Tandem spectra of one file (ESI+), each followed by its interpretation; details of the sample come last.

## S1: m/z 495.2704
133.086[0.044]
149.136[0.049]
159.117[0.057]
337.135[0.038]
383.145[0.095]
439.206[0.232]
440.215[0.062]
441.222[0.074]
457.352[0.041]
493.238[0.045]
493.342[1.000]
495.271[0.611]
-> Ion formula probably C30H40O4P+. A better scan would help confirm this. Observed at 483 s.

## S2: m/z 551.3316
384.211[0.035]
393.200[0.039] (C24H26FN2O2+)
449.259[0.091]
451.282[0.073] (C29H39O4+)
477.253[0.138] (C29H34FN2O3+ loss of C4H10O)
495.269[0.074] (C29H36FN2O4+ loss of C4H8)
549.319[0.085]
549.386[0.040]
551.330[1.000] (C33H44FN2O4+ (precursor))
-> C33H44FN2O4+; most likely C33H43FN2O4 as [M+H]+. No structure assigned. A better scan would help confirm this. (p = 0.70). Observed at 506 s.
Possible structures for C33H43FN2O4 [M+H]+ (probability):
- Cc1nc2c(cc(C3CCC(C)(C)CC3)n2C)c(-c2cc(F)c3c(c2C)CCCO3)c1C(OC(C)(C)C)C(=O)O (0.27)
- not listed (0.73)

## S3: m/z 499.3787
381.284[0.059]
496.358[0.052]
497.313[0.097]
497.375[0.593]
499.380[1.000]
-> Ion formula probably C30H52NaO4+. A better scan would help confirm this. Observed at 508 s.

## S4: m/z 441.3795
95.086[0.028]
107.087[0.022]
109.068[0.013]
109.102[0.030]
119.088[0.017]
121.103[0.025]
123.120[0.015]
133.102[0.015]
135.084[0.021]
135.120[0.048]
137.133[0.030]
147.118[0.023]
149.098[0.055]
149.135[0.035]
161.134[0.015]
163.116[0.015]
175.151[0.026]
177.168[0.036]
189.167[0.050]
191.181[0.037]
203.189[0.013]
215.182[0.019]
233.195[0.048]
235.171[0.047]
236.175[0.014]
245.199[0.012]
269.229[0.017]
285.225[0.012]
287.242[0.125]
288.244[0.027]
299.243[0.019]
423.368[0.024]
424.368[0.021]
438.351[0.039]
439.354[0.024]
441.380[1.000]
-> Precursor loses H2O to 423.368. By mass alone: 137.133 C10H17+, 109.102 C8H13+, 107.087 C8H11+, 95.086 C7H11+. Observed at 536 s.

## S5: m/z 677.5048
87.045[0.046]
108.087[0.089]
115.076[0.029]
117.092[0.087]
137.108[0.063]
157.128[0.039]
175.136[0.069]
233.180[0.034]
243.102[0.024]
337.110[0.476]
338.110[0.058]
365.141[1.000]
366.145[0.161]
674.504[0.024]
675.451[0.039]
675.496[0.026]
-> Ion formula probably C37H70N2NaO7+. A better scan would help confirm this. Observed at 541 s.

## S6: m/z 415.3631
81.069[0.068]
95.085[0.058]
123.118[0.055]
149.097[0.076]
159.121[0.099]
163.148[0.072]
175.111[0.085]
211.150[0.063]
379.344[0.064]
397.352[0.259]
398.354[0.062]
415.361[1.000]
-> Precursor loses H2O to 397.352. By mass alone: 163.148 C12H19+, 123.118 C9H15+. Observed at 548 s.

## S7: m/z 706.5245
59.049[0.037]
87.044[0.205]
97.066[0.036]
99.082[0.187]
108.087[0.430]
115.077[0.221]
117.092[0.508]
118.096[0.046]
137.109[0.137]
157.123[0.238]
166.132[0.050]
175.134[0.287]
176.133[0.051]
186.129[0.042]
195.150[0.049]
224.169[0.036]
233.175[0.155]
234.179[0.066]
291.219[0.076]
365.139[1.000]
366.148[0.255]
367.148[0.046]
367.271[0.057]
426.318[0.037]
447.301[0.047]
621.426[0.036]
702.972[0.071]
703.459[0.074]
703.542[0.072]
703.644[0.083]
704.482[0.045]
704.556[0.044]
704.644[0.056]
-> Ion formula probably C41H73NO6P+. Another ion of the same compound would help confirm this. Observed at 552 s.

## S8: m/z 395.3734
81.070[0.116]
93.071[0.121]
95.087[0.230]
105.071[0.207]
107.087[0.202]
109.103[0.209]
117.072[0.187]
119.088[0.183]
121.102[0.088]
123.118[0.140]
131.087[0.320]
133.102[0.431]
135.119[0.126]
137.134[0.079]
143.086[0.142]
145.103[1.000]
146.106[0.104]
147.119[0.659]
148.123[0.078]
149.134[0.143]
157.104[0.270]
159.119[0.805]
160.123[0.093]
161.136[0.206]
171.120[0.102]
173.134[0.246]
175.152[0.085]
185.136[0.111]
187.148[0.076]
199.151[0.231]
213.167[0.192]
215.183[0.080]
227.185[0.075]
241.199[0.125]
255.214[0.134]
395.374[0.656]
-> By mass alone: 149.134 C11H17+, 123.118 C9H15+, 121.102 C9H13+, 107.087 C8H11+, 93.071 C7H9+. Observed at 554 s.

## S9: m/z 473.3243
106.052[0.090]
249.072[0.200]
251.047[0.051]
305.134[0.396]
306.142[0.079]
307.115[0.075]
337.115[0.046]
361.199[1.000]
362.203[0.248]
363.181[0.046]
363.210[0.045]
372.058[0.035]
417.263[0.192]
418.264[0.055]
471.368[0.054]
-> Precursor loses C4H8 to 417.263. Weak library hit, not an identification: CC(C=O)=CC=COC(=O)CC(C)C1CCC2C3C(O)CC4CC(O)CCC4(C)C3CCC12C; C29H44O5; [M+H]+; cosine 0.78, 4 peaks. Observed at 557 s.

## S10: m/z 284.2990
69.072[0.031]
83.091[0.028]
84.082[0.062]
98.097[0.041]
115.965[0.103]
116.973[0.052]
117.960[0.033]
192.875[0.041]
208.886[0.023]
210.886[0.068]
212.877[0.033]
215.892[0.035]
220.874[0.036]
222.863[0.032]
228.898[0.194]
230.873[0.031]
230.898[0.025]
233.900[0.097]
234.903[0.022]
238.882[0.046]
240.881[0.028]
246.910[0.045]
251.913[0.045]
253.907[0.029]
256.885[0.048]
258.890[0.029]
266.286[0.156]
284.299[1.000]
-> Likely inorganic or metal-containing ion. A better scan would help confirm this. (p = 0.76). Observed at 559 s.

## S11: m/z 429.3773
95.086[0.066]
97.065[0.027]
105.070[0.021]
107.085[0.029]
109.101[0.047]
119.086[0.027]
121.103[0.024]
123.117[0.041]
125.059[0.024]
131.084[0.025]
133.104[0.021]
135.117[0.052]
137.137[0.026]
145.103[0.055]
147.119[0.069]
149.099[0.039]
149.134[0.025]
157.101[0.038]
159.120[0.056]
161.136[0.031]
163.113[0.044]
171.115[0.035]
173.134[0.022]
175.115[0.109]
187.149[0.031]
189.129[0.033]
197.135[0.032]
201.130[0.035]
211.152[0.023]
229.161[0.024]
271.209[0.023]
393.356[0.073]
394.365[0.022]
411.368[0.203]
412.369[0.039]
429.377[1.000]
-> Precursor loses 2 H2O to 393.356. By mass alone: 135.117 C10H15+, 123.117 C9H15+, 109.101 C8H13+, 95.086 C7H11+. Tentative formulas, best first: C26H53O2S+, score 0.13. Observed at 563 s.

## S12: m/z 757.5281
117.091[0.012] (C6H13O2+)
157.104[0.006]
175.136[0.007]
186.127[0.015] (C13H16N+)
313.202[0.006]
389.255[0.018]
445.234[0.006]
447.300[0.010]
505.335[0.008]
563.379[0.011]
621.430[0.006]
679.471[0.012] (C36H69N2NaO6P+ loss of C6H6)
737.510[0.009]
755.459[0.010]
755.570[0.006]
757.527[1.000] (C42H75N2NaO6P+ (precursor))
-> Ion formula probably C42H75N2NaO6P+. Another ion of the same compound would help confirm this. (p = 0.87). Observed at 563 s.

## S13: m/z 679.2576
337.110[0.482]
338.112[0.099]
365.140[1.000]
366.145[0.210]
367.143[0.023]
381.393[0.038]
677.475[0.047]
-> Tentative formulas, best first: C33H43O15+, score 0.26; C31H44NaO15+, score 0.13. Observed at 564 s.

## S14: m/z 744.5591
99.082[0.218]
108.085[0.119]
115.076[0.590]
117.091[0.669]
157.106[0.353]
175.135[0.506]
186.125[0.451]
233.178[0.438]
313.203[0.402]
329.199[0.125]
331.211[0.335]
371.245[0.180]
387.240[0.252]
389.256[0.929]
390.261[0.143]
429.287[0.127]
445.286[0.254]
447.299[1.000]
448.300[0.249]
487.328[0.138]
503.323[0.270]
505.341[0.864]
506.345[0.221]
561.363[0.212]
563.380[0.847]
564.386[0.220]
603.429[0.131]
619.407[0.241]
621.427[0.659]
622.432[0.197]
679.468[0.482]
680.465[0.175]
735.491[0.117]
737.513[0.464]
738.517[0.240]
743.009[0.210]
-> Ion formula probably C41H79NO8P+. A better scan would help confirm this. Observed at 567 s.

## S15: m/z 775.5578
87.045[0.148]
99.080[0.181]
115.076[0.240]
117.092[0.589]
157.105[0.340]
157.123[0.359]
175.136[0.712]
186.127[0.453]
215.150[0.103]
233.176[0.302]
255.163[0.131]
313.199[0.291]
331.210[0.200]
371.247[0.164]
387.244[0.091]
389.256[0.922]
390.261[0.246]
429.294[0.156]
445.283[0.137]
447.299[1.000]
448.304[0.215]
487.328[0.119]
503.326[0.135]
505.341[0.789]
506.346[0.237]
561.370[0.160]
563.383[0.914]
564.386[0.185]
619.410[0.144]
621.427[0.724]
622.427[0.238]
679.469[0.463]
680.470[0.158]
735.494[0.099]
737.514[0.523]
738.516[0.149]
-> By mass alone: 117.092 C6H13O2+, 87.045 C4H7O2+. Observed at 576 s.

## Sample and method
Organism or sample type: Homo sapiens
Instrument: maXis
Preparation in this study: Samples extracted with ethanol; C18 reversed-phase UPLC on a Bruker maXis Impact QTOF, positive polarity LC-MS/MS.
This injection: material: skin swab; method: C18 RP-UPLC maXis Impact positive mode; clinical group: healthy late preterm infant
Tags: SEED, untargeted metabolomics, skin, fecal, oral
